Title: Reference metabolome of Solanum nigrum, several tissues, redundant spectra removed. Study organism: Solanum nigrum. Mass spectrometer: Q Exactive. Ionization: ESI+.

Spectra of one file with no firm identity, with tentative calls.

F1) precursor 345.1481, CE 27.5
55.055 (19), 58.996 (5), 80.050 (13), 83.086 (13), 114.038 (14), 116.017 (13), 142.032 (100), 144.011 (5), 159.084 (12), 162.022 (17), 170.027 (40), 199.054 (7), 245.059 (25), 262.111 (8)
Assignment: Tentative composition C15H25N2O5S+. Confidence 0.73.
Annotated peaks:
- 262.111 C11H20NO4S+
- 245.059 C9H13N2O4S+
- 199.054 C8H11N2O2S+
- 170.027 C7H8NO2S+
- 162.022 C5H8NO3S+
- 159.084 C8H15OS+
- 144.011 C5H6NO2S+
- 142.032 C6H8NOS+
- 116.017 C4H6NOS+
- 114.038 C5H8NS+
- 83.086 C6H11+
- 80.050 C5H6N+
- 58.996 C2H3S+
- 55.055 C4H7+

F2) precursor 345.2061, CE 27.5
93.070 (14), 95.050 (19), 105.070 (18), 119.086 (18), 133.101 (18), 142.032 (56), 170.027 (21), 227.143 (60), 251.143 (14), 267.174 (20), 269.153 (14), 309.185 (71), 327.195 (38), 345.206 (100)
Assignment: C21H29O4+; most likely C21H28O4 as [M+H]+. No structure assigned. Confidence 0.72.
Annotated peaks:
- 345.206 precursor
- 327.195 C21H27O3+
- 309.185 C21H25O2+
- 269.153 C18H21O2+
- 267.174 C19H23O+
- 251.143 C18H19O+
- 227.143 C16H19O+
- 133.101 C10H13+
- 119.086 C9H11+
- 105.070 C8H9+
- 95.050 C6H7O+
- 93.070 C7H9+
Possible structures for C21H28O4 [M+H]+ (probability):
- 0.16 CC(=O)C1CCC2C3CC(=O)C4=CC(=O)CC(O)C4(C)C3CCC12C
- 0.03 CC(=O)C1CCC2C3C=CC4=CC(=O)CC(O)(O)C4(C)C3CCC12C
- 0.03 CC(=O)C1CCC2C3C(=O)C=C4CC(O)CCC4(C)C3C(=O)CC12C
- 0.78 not listed

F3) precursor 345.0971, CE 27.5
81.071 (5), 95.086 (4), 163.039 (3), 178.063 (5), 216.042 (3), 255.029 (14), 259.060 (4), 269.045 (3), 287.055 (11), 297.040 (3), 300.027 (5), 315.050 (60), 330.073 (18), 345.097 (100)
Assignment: [M+H]+ of C18H16O7; a weak lead is 7-demethylrobustigenin, COc1cc(OC)c(-c2coc3cc(O)cc(O)c3c2=O)cc1OC or something close to it. Confidence 0.51.
Annotated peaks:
- 345.097 precursor
- 330.073 C17H14O7+•
- 315.050 C16H11O7+
- 297.040 C16H9O6+
- 287.055 C15H11O6+
- 269.045 C15H9O5+
- 259.060 C14H11O5+
- 163.039 C9H7O3+
- 95.086 C7H11+
- 81.071 C6H9+
Possible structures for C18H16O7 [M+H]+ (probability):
- 0.42 7-demethylrobustigenin, COc1cc(OC)c(-c2coc3cc(O)cc(O)c3c2=O)cc1OC
- 0.58 not listed

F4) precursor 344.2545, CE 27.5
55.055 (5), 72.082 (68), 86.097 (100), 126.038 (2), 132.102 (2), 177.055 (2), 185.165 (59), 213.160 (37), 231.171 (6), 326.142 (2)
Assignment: [M+H]+ of C17H33N3O4; a weak lead is Val-Leu-Ile, CCC(C)C(NC(=O)C(CC(C)C)NC(=O)C(N)C(C)C)C(=O)O or something close to it. Class: Polypeptides. Confidence 0.52.
Annotated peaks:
- 231.171 C11H23N2O3+
- 213.160 C11H21N2O2+
- 185.165 C10H21N2O+
- 86.097 C5H12N+
- 72.082 C4H10N+
- 55.055 C4H7+
Possible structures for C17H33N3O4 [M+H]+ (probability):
- 0.06 Val-Ile-Ile, CCC(C)C(NC(=O)C(NC(=O)C(N)C(C)C)C(C)CC)C(=O)O
- 0.04 Val-Ile-Leu, CCC(C)C(NC(=O)C(N)C(C)C)C(=O)NC(CC(C)C)C(=O)O
- 0.03 Val-Leu-Ile, CCC(C)C(NC(=O)C(CC(C)C)NC(=O)C(N)C(C)C)C(=O)O
- 0.87 not listed

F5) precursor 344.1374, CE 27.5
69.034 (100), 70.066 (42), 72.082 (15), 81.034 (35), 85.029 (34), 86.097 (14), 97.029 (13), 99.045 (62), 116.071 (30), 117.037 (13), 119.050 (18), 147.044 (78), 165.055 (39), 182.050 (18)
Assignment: Small ions: 116.071 C5H10NO2+, 99.045 C5H7O2+, 97.029 C5H5O2+, 86.097 C5H12N+, 85.029 C4H5O2+, 81.034 C5H5O+.

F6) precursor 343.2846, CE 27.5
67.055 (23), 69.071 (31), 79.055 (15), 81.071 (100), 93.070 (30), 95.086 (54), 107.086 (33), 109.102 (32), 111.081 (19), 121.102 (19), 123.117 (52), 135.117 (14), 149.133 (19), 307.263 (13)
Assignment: C20H39O4+; most likely C20H38O4 as [M+H]+. No structure assigned. Confidence 0.76.
Annotated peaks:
- 307.263 C20H35O2+
- 149.133 C11H17+
- 135.117 C10H15+
- 123.117 C9H15+
- 121.102 C9H13+
- 111.081 C7H11O+
- 109.102 C8H13+
- 107.086 C8H11+
- 95.086 C7H11+
- 93.070 C7H9+
- 81.071 C6H9+
- 79.055 C6H7+
- 69.071 C5H9+
- 67.055 C5H7+

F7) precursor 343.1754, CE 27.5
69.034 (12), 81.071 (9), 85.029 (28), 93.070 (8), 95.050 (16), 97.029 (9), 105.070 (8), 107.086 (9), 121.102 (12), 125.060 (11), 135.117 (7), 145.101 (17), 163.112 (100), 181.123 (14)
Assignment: C17H27O7+; most likely C17H26O7 as [M+H]+. No structure assigned. Confidence 0.75.
Annotated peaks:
- 181.123 C11H17O2+
- 163.112 C11H15O+
- 145.101 C11H13+
- 135.117 C10H15+
- 125.060 C7H9O2+
- 121.102 C9H13+
- 107.086 C8H11+
- 105.070 C8H9+
- 97.029 C5H5O2+
- 95.050 C6H7O+
- 93.070 C7H9+
- 85.029 C4H5O2+
- 81.071 C6H9+
- 69.034 C4H5O+
Possible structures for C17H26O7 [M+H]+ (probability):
- 0.13 Jasmolone glucoside, CCC=CCC1=C(C)C(OC2OC(CO)C(O)C(O)C2O)CC1=O
- 0.87 not listed

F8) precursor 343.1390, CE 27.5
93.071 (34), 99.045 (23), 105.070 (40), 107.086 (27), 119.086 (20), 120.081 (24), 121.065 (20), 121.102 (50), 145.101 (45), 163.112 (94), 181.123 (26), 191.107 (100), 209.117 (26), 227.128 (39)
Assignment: Candidate ion formulas, none certain: C16H23O8+, score 0.87. The first would be C16H22O8 as [M+H]+. Assuming C16H23O8+: peaks explained: 227.128 C12H19O4+, 209.117 C12H17O3+, 191.107 C12H15O2+, 181.123 C11H17O2+, 163.112 C11H15O+, 145.101 C11H13+, 121.102 C9H13+, 121.065 C8H9O+, 119.086 C9H11+, 107.086 C8H11+, 105.070 C8H9+, 99.045 C5H7O2+, 93.071 C7H9+.

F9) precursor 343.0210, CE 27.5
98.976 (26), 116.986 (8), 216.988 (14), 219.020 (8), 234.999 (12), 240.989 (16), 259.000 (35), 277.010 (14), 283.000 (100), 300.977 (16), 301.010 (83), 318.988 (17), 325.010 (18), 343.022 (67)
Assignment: Reads as metal adduct ion. Confidence 0.54.

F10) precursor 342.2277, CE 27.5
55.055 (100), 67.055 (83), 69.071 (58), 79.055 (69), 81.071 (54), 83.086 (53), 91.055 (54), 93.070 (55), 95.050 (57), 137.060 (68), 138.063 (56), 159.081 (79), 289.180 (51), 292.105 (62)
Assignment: C18H32NO5+; most likely C18H28O5 as [M+NH4]+. No structure assigned. Confidence 0.86.
Annotated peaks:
- 289.180 C18H25O3+
- 159.081 C11H11O+
- 137.060 C8H9O2+
- 95.050 C6H7O+
- 93.070 C7H9+
- 91.055 C7H7+
- 83.086 C6H11+
- 81.071 C6H9+
- 79.055 C6H7+
- 69.071 C5H9+
- 67.055 C5H7+
- 55.055 C4H7+

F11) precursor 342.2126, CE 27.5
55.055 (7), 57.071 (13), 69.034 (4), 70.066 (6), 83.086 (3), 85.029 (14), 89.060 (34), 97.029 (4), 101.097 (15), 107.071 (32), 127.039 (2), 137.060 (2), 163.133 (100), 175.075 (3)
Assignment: Likely CCCCOCCOCCOC1OC(CO)C(O)C(O)C1O or a close isomer (C14H28O8, [M+NH4]+). Class: Organooxygen compounds. Confidence 0.73.
Annotated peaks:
- 163.133 C8H19O3+
- 107.071 C4H11O3+
- 101.097 C6H13O+
- 97.029 C5H5O2+
- 89.060 C4H9O2+
- 85.029 C4H5O2+
- 57.071 C4H9+
- 55.055 C4H7+
Possible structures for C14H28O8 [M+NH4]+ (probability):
- 0.73 CCCCOCCOCCOC1OC(CO)C(O)C(O)C1O
- 0.27 not listed

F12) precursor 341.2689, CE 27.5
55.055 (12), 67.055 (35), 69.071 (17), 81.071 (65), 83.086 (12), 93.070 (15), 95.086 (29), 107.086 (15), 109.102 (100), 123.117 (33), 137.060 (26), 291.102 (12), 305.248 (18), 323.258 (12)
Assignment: C20H37O4+; most likely C20H36O4 as [M+H]+. No structure assigned. Confidence 0.75.
Annotated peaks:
- 323.258 C20H35O3+
- 305.248 C20H33O2+
- 137.060 C8H9O2+
- 123.117 C9H15+
- 109.102 C8H13+
- 107.086 C8H11+
- 95.086 C7H11+
- 93.070 C7H9+
- 83.086 C6H11+
- 81.071 C6H9+
- 69.071 C5H9+
- 67.055 C5H7+
- 55.055 C4H7+

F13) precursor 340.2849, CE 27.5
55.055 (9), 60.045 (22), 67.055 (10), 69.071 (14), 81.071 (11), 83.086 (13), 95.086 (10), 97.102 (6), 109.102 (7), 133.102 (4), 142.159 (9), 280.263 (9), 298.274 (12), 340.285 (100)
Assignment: C20H38NO3+; most likely C20H37NO3 as [M+H]+. No structure assigned. Confidence 0.80.
Annotated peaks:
- 340.285 precursor
- 280.263 C18H34NO+
- 142.159 C9H20N+
- 133.102 C10H13+
- 109.102 C8H13+
- 97.102 C7H13+
- 95.086 C7H11+
- 83.086 C6H11+
- 81.071 C6H9+
- 69.071 C5H9+
- 67.055 C5H7+
- 60.045 C2H6NO+
- 55.055 C4H7+

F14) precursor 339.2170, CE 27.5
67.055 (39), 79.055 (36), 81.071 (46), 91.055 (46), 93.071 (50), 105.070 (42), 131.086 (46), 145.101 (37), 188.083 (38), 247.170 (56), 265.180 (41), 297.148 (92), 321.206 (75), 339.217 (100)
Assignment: Tentative composition C19H31O5+. Confidence 0.83.
Annotated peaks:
- 339.217 precursor
- 321.206 C19H29O4+
- 265.180 C16H25O3+
- 247.170 C16H23O2+
- 145.101 C11H13+
- 131.086 C10H11+
- 105.070 C8H9+
- 93.071 C7H9+
- 91.055 C7H7+
- 81.071 C6H9+
- 79.055 C6H7+
- 67.055 C5H7+

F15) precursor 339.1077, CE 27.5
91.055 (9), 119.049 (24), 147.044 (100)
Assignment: Tentatively O=C(C=Cc1ccc(O)cc1)OC1CC(O)(C(=O)O)CC(O)C1O (C16H18O8, [M+H]+). Confidence 0.51.
Annotated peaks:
- 147.044 C9H7O2+
- 119.049 C8H7O+
- 91.055 C7H7+
Possible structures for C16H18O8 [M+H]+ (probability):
- 0.51 O=C(C=Cc1ccc(O)cc1)OC1CC(O)(C(=O)O)CC(O)C1O
- 0.12 4-P-Coumaroylquinic acid, O=C(C=Cc1ccc(O)cc1)OC1C(O)CC(O)(C(=O)O)CC1O
- 0.37 not listed

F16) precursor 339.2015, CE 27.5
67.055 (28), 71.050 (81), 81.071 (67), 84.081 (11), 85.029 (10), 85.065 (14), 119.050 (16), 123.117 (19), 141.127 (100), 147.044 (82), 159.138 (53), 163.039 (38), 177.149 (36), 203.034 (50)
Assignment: Mass differences fit C6H10O5 to 177.149, C6H12O6 to 159.138. Small ions: 159.138 C9H19O2+, 141.127 C9H17O+, 123.117 C9H15+, 85.065 C5H9O+, 85.029 C4H5O2+, 84.081 C5H10N+, 81.071 C6H9+.

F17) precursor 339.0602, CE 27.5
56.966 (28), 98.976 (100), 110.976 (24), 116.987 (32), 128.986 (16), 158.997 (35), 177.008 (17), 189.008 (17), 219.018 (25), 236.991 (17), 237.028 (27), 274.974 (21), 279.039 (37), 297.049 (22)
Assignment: Mass differences fit C2H2O to 297.049, C2H4O2 to 279.039, C6H10O5 to 177.008, C6H12O6 to 158.997.

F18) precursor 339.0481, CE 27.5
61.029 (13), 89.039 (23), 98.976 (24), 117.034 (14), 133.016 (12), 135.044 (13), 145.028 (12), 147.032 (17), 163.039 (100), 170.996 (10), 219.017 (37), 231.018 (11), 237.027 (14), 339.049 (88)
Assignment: Small ions: 89.039 C7H5+.

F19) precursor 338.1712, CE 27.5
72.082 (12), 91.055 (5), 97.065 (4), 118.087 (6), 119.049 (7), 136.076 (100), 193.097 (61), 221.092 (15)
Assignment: [M+H]+ of C16H23N3O5; a weak lead is Gly-Tyr-Val, CC(C)C(NC(=O)C(Cc1ccc(O)cc1)NC(=O)CN)C(=O)O or something close to it. Confidence 0.52.
Annotated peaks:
- 221.092 C11H13N2O3+
- 193.097 C10H13N2O2+
- 136.076 C8H10NO+
- 119.049 C8H7O+
- 118.087 C5H12NO2+
- 91.055 C7H7+
- 72.082 C4H10N+
Possible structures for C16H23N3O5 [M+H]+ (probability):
- 0.43 Gly-Tyr-Val, CC(C)C(NC(=O)C(Cc1ccc(O)cc1)NC(=O)CN)C(=O)O
- 0.03 Tyr-Gly-Val, CC(C)C(NC(=O)CNC(=O)C(N)Cc1ccc(O)cc1)C(=O)O
- 0.54 not listed

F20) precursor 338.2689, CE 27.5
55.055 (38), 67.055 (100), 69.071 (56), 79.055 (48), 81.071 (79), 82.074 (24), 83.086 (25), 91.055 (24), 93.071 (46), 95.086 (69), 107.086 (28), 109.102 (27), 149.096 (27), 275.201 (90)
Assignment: Small ions: 149.096 C10H13O+, 109.102 C8H13+, 107.086 C8H11+, 95.086 C7H11+, 93.071 C7H9+, 91.055 C7H7+, 83.086 C6H11+, 81.071 C6H9+, 79.055 C6H7+.

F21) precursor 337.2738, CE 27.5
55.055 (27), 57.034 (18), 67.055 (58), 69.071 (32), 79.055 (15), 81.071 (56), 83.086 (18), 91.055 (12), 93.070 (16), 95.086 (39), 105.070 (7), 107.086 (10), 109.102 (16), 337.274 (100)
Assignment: Likely the lipid MG 18:2 (C21H38O4, [M+H-H2O]+). Confidence 0.70.
Annotated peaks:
- 337.274 precursor
- 109.102 C8H13+
- 107.086 C8H11+
- 105.070 C8H9+
- 95.086 C7H11+
- 93.070 C7H9+
- 91.055 C7H7+
- 83.086 C6H11+
- 81.071 C6H9+
- 79.055 C6H7+
- 69.071 C5H9+
- 67.055 C5H7+
- 57.034 C3H5O+
- 55.055 C4H7+

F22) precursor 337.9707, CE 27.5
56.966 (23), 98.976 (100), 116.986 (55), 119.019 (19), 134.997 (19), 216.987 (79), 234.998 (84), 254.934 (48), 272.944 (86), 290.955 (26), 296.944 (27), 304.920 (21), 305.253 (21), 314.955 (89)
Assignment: Reads as inorganic or metal-containing ion. Confidence 0.80.

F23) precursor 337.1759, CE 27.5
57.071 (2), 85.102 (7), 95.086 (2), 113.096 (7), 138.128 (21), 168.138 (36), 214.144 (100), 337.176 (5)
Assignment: Candidate ion formulas, none certain: C17H25N2O5+, score 0.84. The first would be C17H24N2O5 as [M+H]+. Assuming C17H25N2O5+: peaks explained: 214.144 C11H20NO3+, 168.138 C10H18NO+, 138.128 C9H16N+, 113.096 C7H13O+, 85.102 C6H13+.

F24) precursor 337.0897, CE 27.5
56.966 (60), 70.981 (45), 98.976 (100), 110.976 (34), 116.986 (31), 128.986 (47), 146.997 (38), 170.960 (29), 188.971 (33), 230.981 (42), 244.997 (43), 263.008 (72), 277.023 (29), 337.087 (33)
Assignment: Likely calcium adduct ion: CaC8H22N2O8Na+. Confidence 0.64.

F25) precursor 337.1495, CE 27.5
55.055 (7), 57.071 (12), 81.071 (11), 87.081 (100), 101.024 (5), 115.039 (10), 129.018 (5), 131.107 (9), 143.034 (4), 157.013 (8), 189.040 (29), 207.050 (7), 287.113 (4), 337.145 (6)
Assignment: C14H25O9+; most likely C14H24O9 as [M+H]+. No structure assigned. Confidence 0.72.
Annotated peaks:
- 287.113 C13H19O7+
- 207.050 C7H11O7+
- 189.040 C7H9O6+
- 157.013 C6H5O5+
- 143.034 C6H7O4+
- 131.107 C7H15O2+
- 129.018 C5H5O4+
- 115.039 C5H7O3+
- 101.024 C4H5O3+
- 87.081 C5H11O+
- 81.071 C6H9+
- 57.071 C4H9+
- 55.055 C4H7+

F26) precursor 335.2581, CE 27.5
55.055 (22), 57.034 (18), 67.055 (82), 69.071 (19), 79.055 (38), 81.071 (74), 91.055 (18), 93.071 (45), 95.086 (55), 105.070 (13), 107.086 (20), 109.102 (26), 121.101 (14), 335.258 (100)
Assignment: A weak lead: MG 18:3, C21H36O4, [M+H-H2O]+. Confidence 0.60.
Annotated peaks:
- 335.258 precursor
- 121.101 C9H13+
- 109.102 C8H13+
- 107.086 C8H11+
- 105.070 C8H9+
- 95.086 C7H11+
- 93.071 C7H9+
- 91.055 C7H7+
- 81.071 C6H9+
- 79.055 C6H7+
- 69.071 C5H9+
- 67.055 C5H7+
- 57.034 C3H5O+
- 55.055 C4H7+

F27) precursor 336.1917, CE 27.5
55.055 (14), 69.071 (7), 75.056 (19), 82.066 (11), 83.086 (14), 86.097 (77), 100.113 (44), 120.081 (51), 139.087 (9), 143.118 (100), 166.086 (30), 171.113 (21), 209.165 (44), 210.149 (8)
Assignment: [M+H]+ of C17H25N3O4; a weak lead is Gly-Leu-Phe, CC(C)CC(NC(=O)CN)C(=O)NC(Cc1ccccc1)C(=O)O or something close to it. Confidence 0.51.
Annotated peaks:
- 210.149 C12H20NO2+
- 209.165 C12H21N2O+
- 171.113 C8H15N2O2+
- 166.086 C9H12NO2+
- 143.118 C7H15N2O+
- 139.087 C7H11N2O+
- 120.081 C8H10N+
- 100.113 C6H14N+
- 86.097 C5H12N+
- 83.086 C6H11+
- 82.066 C5H8N+
- 75.056 C2H7N2O+
- 69.071 C5H9+
- 55.055 C4H7+
Possible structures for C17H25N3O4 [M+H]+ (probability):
- 0.28 Gly-Leu-Phe, CC(C)CC(NC(=O)CN)C(=O)NC(Cc1ccccc1)C(=O)O
- 0.03 Gly-Ile-Phe, CCC(C)C(NC(=O)CN)C(=O)NC(Cc1ccccc1)C(=O)O
- 0.69 not listed

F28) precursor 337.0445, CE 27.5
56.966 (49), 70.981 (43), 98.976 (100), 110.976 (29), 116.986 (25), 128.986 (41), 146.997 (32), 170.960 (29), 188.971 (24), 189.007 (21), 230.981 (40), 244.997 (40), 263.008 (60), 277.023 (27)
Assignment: Likely calcium adduct ion: CaC10H17O10+. Confidence 0.92.

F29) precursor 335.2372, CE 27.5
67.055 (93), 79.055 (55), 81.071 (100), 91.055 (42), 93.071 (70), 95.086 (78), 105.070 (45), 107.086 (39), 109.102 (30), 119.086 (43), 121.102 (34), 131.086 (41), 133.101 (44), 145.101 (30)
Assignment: Small ions: 145.101 C11H13+, 133.101 C10H13+, 131.086 C10H11+, 121.102 C9H13+, 119.086 C9H11+, 109.102 C8H13+, 107.086 C8H11+, 105.070 C8H9+, 95.086 C7H11+, 93.071 C7H9+, 91.055 C7H7+, 81.071 C6H9+.
